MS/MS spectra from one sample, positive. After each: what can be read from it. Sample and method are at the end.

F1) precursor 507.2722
67.0550 8 C5H7+
81.0705 12 C6H9+
93.0705 7 C7H9+
95.0861 13 C7H11+
98.9847 7 H4O4P+
109.1016 8 C8H13+
121.1014 8 C9H13+
155.0105 16 C3H8O5P+
261.2214 14 C18H29O+
335.2582 100 C21H35O3+
Assignment: Likely the lipid LPG 18:3 (C24H43O9P, [M+H]+). Estimated probability 0.90. Retention time: 8.5 min.

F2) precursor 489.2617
81.0706 15 C6H9+
95.0861 17 C7H11+
109.1016 12 C8H13+
121.1016 13 C9H13+
155.0105 58 C3H8O5P+
243.2109 19 C18H27+
261.2215 41 C18H29O+
317.2479 14 C21H33O2+
335.2582 100 C21H35O3+
471.2508 13 C24H40O7P+
Assignment: Best ion formula, uncertain: C24H42O8P+. Estimated probability 0.79. Retention time: 8.5 min.

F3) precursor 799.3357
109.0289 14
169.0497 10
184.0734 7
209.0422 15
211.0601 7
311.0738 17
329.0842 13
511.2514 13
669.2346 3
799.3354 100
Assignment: Low-mass fragments fit 109.0289 C6H5O2+. Retention time: 8.3 min.

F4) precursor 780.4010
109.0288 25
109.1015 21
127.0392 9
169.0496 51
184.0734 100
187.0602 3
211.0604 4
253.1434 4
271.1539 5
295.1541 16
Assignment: Low-mass fragments fit 127.0392 C6H7O3+, 109.1015 C8H13+, 109.0288 C6H5O2+. Retention time: 8.3 min.

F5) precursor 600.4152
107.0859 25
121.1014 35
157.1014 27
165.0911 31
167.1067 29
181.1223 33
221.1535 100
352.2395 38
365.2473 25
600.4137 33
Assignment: Best ion formula, uncertain: C40H55O4+. The selected precursor is its M+1 isotope peak. Estimated probability 0.61. Retention time: 8.2 min.

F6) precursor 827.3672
109.1016 4 C8H13+
169.0498 4 C8H9O4+
191.0315 18 C8H8NaO4+
251.0526 8 C10H12NaO6+
293.0632 4 C12H14NaO7+
395.1680 5 C18H28NaO8+
413.1781 8 C18H30NaO9+
437.1784 13 C20H30NaO9+
455.1890 19 C20H32NaO10+
827.3669 100 precursor
Assignment: Likely formula C38H60O18 ([M+Na]+, ion C38H60NaO18+). Estimated probability 0.87. Retention time: 8.4 min.

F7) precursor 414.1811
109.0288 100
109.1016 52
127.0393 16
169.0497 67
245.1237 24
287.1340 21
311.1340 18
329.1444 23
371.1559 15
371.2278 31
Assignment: Low-mass fragments fit 127.0393 C6H7O3+, 109.1016 C8H13+, 109.0288 C6H5O2+. Retention time: 8.5 min.

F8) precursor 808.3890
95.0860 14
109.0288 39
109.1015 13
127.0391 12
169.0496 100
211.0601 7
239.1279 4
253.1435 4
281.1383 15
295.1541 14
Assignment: Low-mass fragments fit 127.0391 C6H7O3+, 109.1015 C8H13+, 109.0288 C6H5O2+, 95.0860 C7H11+. Retention time: 8.3 min.

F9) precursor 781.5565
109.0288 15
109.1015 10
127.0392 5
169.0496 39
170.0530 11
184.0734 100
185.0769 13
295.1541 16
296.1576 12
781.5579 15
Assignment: [M+H]+ of PC 36:5, C44H78NO8P. The selected precursor is its M+1 isotope peak. Estimated probability 0.93. Retention time: 8.3 min.

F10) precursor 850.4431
109.0287 41 C6H5O2+
109.1014 30 C8H13+
127.0392 10 C6H7O3+
169.0497 100 C8H9O4+
184.0742 12 C9H12O4+•
211.0604 13 C10H11O5+
295.1545 58 C16H23O5+
573.4880 23
745.8773 11
796.5735 10
Assignment: Likely formula C40H64O18 ([M+NH4]+, ion C40H68NO18+). Estimated probability 0.84. Retention time: 8.5 min.

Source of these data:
Study organism: Viridiplantae
Acquired on: Orbitrap Fusion
This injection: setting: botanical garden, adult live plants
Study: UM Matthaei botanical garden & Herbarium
